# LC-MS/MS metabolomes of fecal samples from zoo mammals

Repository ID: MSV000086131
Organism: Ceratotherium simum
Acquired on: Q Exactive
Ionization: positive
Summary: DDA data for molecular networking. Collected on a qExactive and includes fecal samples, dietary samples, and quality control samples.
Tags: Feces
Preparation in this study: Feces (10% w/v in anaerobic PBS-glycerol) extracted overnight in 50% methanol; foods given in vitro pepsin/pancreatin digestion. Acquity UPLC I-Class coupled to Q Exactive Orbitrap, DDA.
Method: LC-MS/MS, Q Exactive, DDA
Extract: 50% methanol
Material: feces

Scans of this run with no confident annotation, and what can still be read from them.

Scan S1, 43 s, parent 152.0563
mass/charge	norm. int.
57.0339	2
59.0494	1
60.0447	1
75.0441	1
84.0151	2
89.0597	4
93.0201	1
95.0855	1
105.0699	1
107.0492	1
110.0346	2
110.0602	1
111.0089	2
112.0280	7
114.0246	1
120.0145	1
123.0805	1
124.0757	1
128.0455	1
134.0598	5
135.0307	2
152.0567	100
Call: Best ion formula, uncertain: C5H6N5O+.

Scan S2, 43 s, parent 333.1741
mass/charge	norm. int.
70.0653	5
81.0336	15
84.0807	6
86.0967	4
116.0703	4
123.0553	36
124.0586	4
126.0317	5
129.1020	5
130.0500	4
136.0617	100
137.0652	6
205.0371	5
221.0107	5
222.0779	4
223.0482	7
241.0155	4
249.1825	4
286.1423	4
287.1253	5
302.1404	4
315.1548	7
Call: Best ion formula, uncertain: C13H25N4O6+. A better scan would help confirm this.

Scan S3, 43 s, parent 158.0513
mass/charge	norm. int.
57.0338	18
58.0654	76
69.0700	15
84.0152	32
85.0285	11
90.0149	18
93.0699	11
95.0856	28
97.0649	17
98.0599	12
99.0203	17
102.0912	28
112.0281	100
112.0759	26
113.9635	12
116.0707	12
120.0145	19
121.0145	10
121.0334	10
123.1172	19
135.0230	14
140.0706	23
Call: Fragments with one fitting formula: 112.0759 C6H10NO+, 98.0599 C5H8NO+, 97.0649 C6H9O+, 95.0856 C7H11+.

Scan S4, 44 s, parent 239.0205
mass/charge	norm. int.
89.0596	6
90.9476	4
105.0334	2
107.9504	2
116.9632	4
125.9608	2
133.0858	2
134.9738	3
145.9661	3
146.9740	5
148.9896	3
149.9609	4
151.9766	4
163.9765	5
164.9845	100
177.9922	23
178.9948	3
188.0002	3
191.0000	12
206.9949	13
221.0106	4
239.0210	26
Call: Reads as iron adduct ion (FeC6H15O6+).

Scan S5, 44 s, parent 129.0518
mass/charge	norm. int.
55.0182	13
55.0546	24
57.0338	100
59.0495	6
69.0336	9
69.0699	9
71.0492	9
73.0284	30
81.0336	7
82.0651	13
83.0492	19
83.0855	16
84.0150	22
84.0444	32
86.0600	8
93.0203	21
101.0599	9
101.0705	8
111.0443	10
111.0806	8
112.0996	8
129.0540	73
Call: Fragments with one fitting formula: 84.0444 C4H6NO+, 73.0284 C3H5O2+, 59.0495 C3H7O+, 57.0338 C3H5O+, 55.0182 C3H3O+. Commonly read as 84.0444 (glutamate or glutamine fragment), though other structures fit.

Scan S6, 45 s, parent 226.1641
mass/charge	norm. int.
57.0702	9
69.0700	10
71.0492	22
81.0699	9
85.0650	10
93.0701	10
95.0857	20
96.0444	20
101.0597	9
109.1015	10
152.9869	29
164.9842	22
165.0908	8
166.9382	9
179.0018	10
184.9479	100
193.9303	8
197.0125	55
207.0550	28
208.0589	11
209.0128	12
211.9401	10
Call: Fragments with one fitting formula: 109.1015 C8H13+, 95.0857 C7H11+, 93.0701 C7H9+, 81.0699 C6H9+, 69.0700 C5H9+, 57.0702 C4H9+.

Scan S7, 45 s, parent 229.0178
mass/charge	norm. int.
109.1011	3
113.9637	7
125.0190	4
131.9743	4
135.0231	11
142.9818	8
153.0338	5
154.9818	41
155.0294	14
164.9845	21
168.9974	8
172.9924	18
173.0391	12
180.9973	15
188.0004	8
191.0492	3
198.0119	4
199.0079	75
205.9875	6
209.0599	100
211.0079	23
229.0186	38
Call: Precursor loses H2O to 211.0079, CH2O to 199.0079.

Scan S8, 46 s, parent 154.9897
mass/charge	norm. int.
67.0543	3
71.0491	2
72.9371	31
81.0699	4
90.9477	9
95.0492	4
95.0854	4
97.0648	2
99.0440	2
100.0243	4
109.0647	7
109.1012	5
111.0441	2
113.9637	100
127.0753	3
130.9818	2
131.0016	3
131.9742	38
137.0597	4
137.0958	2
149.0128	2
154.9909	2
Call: Reads as inorganic or metal-containing ion.

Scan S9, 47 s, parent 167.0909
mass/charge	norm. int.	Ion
56.0498	1
57.0338	88	C3H5O+
59.0494	4
74.0237	5
75.0441	100	C3H7O2+
84.9596	1
87.0441	12	C4H7O2+
93.0546	29	C3H9O3+
101.0597	6	C5H9O2+
107.0854	4
119.0702	7	C5H11O3+
121.0651	2
121.1013	4
131.0016	2
131.0703	10	C6H11O3+
135.0232	3
144.9786	2
149.0118	4
149.0601	1
149.0808	11	C6H13O4+
149.0958	3
167.0915	10	C6H15O5+ precursor
Call: [M+H]+ of C6H14O5, probably Diglycerol, OCC(O)COCC(O)CO.
Possible structures for C6H14O5 [M+H]+ (probability): Diglycerol, OCC(O)COCC(O)CO, p=0.75 | none of these, p=0.25

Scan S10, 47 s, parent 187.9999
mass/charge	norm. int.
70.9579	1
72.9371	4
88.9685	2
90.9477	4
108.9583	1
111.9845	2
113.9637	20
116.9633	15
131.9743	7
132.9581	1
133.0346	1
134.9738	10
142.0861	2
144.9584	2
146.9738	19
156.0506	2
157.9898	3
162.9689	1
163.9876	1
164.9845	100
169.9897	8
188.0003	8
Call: Reads as inorganic or metal-containing ion.

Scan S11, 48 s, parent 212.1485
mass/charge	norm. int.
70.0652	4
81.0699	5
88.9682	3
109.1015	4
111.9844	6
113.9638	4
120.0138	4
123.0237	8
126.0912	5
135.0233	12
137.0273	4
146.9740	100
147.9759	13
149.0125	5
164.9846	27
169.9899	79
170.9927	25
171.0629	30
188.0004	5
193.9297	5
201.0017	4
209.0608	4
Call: Best ion formula, uncertain: C8H22NO5+. This ion alone may not settle the call. Much of the strong signal is not assigned to this ion.

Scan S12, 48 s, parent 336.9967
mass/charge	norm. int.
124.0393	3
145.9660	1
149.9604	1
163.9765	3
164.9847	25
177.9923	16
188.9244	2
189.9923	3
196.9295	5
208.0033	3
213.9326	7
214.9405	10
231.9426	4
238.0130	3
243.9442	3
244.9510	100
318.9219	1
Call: Reads as inorganic or metal-containing ion.

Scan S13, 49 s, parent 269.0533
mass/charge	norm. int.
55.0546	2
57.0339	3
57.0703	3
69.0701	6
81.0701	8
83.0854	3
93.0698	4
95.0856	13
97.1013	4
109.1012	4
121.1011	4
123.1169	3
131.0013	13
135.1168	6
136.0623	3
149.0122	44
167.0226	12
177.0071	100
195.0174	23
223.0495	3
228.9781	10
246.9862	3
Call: Reads as metal adduct ion.

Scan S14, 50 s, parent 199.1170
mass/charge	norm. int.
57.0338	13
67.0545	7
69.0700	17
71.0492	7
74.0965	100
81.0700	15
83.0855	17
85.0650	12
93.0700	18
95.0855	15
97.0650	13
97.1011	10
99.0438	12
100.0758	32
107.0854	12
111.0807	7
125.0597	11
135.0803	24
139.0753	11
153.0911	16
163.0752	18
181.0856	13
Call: Ion formula C7H19O6+; adduct and structure open. This ion alone may not settle the call. Much of the strong signal is not assigned to this ion.

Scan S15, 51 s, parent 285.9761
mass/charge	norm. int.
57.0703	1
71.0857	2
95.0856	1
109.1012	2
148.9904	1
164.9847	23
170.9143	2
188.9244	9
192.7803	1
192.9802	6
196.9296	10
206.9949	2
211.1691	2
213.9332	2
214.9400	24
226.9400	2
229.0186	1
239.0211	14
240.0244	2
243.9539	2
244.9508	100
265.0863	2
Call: Reads as inorganic or metal-containing ion.

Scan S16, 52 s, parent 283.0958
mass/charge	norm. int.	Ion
57.0703	4
67.0545	1
69.0700	2
71.0857	1
81.0700	1
83.0855	3
89.0597	3
95.0855	3
97.1012	3
109.1013	2
121.1015	3
123.0230	3
133.0077	3
133.0862	3
135.0233	12
153.0337	4
161.0388	3
173.0389	4
190.9440	1
191.0496	2
209.0600	100	C14H9O2+
283.0966	29	C17H15O4+ precursor
Call: Best ion formula, uncertain: C17H15O4+. This spectrum alone may not be enough to confirm it.

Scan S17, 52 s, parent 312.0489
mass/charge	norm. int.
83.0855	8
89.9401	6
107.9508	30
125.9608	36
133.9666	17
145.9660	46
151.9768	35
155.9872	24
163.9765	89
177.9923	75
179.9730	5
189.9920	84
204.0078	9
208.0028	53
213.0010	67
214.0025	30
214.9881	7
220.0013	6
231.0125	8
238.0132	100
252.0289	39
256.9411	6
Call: Reads as iron adduct ion (FeC9H20O8+).

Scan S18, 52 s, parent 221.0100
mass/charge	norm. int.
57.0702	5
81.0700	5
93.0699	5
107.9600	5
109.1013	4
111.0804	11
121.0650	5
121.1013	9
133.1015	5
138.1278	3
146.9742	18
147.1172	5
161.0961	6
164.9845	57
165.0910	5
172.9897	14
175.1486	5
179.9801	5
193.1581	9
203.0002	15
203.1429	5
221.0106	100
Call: Reads as iron adduct ion (FeC6H13O5+).

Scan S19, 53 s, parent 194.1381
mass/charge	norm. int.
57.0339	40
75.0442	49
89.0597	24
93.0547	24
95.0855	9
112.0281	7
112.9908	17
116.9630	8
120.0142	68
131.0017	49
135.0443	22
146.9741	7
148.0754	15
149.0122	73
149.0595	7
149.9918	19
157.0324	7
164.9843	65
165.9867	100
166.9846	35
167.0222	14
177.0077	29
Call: Best ion formula, uncertain: C8H20NO4+. Much of the strong signal is not assigned to this ion.

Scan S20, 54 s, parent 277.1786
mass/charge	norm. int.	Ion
57.0703	5	C4H9+
164.9845	4
179.1062	2
184.9478	41
235.1690	100	C15H23O2+
238.2026	2
277.1793	72	C17H25O3+ precursor
Call: Best ion formula, uncertain: C17H25O3+.
Possible structures for C17H24O3 [M+H]+ (probability): (2,6-ditert-butyl-4-formylphenyl) acetate, CC(=O)Oc1c(C(C)(C)C)cc(C=O)cc1C(C)(C)C, p=0.14 | (2,4-ditert-butyl-6-formylphenyl) acetate, CC(=O)Oc1c(C=O)cc(C(C)(C)C)cc1C(C)(C)C, p=0.05 | none of these, p=0.81

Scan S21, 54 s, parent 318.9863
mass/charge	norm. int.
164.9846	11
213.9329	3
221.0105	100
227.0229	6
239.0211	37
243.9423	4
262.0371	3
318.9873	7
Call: Precursor loses HPO3 to 239.0211, H3PO4 to 221.0105.

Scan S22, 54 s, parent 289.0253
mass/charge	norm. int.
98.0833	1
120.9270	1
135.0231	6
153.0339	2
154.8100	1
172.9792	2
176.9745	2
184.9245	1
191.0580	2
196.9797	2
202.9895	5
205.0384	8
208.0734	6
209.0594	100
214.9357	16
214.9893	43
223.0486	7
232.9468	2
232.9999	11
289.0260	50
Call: Precursor loses HPO3 to 209.0594. Formula candidates: C14H10O5P+ (score 0.20, explains 55%); C15H10ClO4+ (score 0.09, explains 55%).
